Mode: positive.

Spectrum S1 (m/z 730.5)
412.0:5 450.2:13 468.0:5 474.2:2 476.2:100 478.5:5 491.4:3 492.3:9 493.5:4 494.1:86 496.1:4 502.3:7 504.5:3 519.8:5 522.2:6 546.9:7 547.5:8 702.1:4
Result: Best ion formula, uncertain: C40H77NO8P+. This scan alone may not settle the call. Retention 19.0 min.

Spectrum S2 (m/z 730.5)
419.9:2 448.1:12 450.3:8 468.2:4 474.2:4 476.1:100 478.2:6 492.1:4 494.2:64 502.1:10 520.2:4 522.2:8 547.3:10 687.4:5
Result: Best ion formula, uncertain: C40H77NO8P+. This scan alone may not settle the call. Retention 19.0 min.

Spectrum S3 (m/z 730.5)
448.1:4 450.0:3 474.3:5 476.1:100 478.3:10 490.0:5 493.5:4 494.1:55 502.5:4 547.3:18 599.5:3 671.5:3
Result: Best ion formula, uncertain: C40H77NO8P+. This scan alone may not settle the call. Retention 19.0 min.

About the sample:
Organism: Homo sapiens
Preparation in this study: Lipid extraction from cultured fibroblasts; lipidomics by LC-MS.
Material: fibroblast cells
Treatment: mock infection
Data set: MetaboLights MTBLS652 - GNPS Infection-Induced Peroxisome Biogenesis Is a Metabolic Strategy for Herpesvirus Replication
Keywords: GNPS Metabolomics MetaboLights
MassIVE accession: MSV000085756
